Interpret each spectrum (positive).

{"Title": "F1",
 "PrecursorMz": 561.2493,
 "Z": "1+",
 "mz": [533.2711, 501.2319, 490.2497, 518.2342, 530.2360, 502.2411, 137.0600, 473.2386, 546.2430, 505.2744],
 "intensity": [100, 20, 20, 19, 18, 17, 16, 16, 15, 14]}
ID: Fragments with one fitting formula: 137.0600 C8H9O2+. tR 21.6 min.

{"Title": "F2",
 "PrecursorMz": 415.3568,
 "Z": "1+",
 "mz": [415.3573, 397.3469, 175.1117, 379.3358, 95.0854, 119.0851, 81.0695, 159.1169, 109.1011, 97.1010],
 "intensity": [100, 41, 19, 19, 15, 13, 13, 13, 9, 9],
 "ann": ["precursor", "C28H45O+", "C12H15O+", "C28H43+", "C7H11+", "C9H11+", "C6H9+", "C12H15+", "C8H13+", "C7H13+"]}
ID: C28H47O2+; most likely C28H46O2 as [M+H]+. No structure assigned. Class: Steroids and steroid derivatives. tR 22.3 min.
Structure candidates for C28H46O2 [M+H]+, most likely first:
  7-Ketocampesterol, CC(C)C(C)CCC(C)C1CCC2C3C(=O)C=C4CC(O)CCC4(C)C3CCC12C (12%)
  CC(C)C(C)CCC(C)C1CCC2C3C(C=O)=C4CC(O)CCC4(C)C3CCC12C (10%)
  5a-Campestan-3,6-dion, CC(C)C(C)CCC(C)C1CCC2C3CC(=O)C4CC(=O)CCC4(C)C3CCC12C (4%)
  CCC(CCCC1CCC2C3C(=O)C=C4CC(O)CCC4(C)C3CCC12C)C(C)C (4%)
  CC(CCCC(C)(C)C)C1CCC2C3C(=O)C=C4CC(O)CCC4(C)C3CCC12C (3%)
  other (67%)

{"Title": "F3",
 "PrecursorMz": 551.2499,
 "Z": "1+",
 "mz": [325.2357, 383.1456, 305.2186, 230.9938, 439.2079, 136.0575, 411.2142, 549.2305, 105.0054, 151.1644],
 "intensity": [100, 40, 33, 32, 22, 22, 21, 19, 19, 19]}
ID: Tentative composition C23H44NaO11S+. A better scan would help confirm this. tR 23.1 min.

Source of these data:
Source given for the study: environmental samples
Mass spectrometer: Q Exactive
Preparation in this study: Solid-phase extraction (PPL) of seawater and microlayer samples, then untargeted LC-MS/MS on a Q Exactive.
Extract: solid-phase extraction (PPL)
Setting: seaspray mesocosm
Material: total organic matter
Study: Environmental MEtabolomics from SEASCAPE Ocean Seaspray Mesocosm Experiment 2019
